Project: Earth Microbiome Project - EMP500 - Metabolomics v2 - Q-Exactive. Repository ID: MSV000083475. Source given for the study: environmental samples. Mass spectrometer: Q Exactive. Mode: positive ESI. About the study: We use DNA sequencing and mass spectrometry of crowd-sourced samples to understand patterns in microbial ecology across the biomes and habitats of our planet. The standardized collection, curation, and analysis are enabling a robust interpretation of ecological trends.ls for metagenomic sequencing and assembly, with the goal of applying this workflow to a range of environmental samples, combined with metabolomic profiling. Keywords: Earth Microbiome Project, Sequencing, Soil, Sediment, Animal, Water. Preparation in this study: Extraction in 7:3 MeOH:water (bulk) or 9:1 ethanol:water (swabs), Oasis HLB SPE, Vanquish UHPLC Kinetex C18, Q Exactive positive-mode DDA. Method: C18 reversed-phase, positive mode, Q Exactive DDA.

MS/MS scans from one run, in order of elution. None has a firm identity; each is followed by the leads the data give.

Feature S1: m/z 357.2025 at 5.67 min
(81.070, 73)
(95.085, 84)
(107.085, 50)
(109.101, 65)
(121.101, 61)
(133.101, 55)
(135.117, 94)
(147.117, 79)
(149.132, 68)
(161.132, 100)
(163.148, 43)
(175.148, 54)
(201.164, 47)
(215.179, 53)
Tentative composition C20H30NaO4+. A better scan would help confirm this.

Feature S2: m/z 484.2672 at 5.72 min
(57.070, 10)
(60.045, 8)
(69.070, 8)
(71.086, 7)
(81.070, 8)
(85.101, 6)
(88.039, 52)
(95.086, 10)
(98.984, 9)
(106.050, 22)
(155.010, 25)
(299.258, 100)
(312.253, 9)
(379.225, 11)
Tentatively the lipid LPS 15:0 (C21H42NO9P, [M+H]+).

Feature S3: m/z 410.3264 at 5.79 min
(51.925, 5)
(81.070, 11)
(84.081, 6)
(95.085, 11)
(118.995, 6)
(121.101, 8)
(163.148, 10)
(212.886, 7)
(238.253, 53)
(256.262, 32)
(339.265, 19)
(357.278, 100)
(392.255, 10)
Assigned ions: 357.278 C24H37O2+, 238.253 C16H32N+. Tentative composition C24H44NO4+.

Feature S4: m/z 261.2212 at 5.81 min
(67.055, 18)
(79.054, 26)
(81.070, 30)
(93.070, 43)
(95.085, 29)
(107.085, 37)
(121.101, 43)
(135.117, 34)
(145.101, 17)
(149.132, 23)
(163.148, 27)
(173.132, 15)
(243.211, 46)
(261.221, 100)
Precursor loses H2O to 243.211. Fragment formulas: 243.211 C18H27+, 121.101 C9H13+, 93.070 C7H9+. Tentatively the lipid FA 18:3 (C18H30O2, [M+H-H2O]+).

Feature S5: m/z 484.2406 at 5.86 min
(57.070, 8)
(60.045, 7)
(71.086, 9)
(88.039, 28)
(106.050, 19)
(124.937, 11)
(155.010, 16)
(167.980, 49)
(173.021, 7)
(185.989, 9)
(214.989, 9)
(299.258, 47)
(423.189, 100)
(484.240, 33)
Low-mass fragments fit 106.050 C3H8NO3+, 88.039 C3H6NO2+, 71.086 C5H11+, 60.045 C2H6NO+, 57.070 C4H9+. No confident formula. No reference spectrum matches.

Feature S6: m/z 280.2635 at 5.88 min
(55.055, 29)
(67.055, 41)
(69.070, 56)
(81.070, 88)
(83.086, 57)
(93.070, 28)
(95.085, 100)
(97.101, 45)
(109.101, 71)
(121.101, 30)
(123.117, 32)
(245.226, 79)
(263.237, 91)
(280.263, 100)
Precursor loses NH3 to 263.237, H2O + NH3 to 245.226. Peaks explained: 263.237 C18H31O+, 95.085 C7H11+, 81.070 C6H9+. The ion is C18H34NO+. Likely class: Fatty Acyls.

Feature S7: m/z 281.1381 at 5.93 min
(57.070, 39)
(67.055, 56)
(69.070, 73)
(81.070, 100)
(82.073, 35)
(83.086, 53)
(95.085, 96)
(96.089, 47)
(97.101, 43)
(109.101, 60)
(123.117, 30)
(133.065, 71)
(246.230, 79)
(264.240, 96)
Ion C15H21O5+, likely [M+H]+ of C15H20O5; structure open.

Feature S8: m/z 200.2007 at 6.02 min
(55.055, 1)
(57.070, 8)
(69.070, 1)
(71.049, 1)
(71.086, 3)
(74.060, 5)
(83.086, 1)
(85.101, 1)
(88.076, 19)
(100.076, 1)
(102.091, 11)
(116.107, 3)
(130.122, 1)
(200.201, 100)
[M+H]+ of C12H25NO; probably Dodecanamide, CCCCCCCCCCCC(N)=O or a near isomer.
Possible structures for C12H25NO [M+H]+ (probability): Dodecanamide, CCCCCCCCCCCC(N)=O (76%); something else (24%)

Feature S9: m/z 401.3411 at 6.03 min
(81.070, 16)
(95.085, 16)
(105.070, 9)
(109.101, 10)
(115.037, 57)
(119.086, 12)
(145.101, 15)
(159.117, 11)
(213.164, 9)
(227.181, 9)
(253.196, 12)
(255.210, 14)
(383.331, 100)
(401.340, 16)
Precursor loses H2O to 383.331. Fragments: 383.331 C27H43O+, 95.085 C7H11+. Tentative composition C27H45O2+.
Possible structures for C27H44O2 [M+H]+ (probability): 27alpha-Hydroxy-8-dehydrocholesterol, CC(CO)CCCC(C)C1CCC2C3=C(CCC21C)C1(C)CCC(O)CC1=CC3 (14%); cholesta-5,7-dien-3beta,25-diol, CC(CCCC(C)(C)O)C1CCC2C3=CC=C4CC(O)CCC4(C)C3CCC21C (7%); cholesta-5,7-dien-3beta,24S-diol, CC(C)C(O)CCC(C)C1CCC2C3=CC=C4CC(O)CCC4(C)C3CCC21C (5%); something else (74%)

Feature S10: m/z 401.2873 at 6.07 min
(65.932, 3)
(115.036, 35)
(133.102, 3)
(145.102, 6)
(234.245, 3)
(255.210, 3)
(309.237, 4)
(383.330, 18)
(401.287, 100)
[M+Na]+ of C20H42O6; a weak lead is 2-[2-[2-[2-(2-decoxyethoxy)ethoxy]ethoxy]ethoxy]ethanol, CCCCCCCCCCOCCOCCOCCOCCOCCO or something close to it. Another ion of the same compound would help confirm this.

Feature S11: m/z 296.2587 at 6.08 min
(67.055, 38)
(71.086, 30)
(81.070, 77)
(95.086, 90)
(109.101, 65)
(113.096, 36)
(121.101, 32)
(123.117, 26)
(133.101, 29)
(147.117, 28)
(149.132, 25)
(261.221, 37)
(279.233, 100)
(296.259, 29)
Precursor loses NH3 to 279.233, H2O + NH3 to 261.221. The ion is C18H34NO2+.

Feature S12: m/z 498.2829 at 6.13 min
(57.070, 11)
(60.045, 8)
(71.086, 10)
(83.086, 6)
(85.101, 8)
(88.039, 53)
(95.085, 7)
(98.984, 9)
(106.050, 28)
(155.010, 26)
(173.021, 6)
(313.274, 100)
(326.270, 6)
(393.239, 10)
Tentatively the lipid LPS 16:0 (C22H44NO9P, [M+H]+).

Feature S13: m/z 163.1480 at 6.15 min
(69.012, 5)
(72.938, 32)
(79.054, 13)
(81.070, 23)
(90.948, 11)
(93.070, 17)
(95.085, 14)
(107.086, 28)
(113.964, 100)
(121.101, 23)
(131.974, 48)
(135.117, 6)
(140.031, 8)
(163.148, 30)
Precursor loses C3H6 to 121.101, C4H8 to 107.086, C5H8 to 95.085. The ion is C12H19+. A better scan would help confirm this. Some main peaks are unassigned, so the spectrum may be mixed.

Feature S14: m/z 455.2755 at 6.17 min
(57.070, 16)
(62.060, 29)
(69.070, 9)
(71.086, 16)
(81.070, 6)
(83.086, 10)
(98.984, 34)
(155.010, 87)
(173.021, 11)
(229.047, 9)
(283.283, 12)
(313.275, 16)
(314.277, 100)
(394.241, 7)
Ion C21H44O8P+, likely [M+H]+ of C21H43O8P; structure open. Likely class: Glycerophospholipids.

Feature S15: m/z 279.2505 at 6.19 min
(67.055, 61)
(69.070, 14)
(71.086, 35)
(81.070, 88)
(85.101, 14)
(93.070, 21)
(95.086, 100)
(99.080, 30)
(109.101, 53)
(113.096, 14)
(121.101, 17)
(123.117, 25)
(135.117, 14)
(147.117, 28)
Low-mass fragments fit 71.086 C5H11+, 69.070 C5H9+, 67.055 C5H7+. No confident formula. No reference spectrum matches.
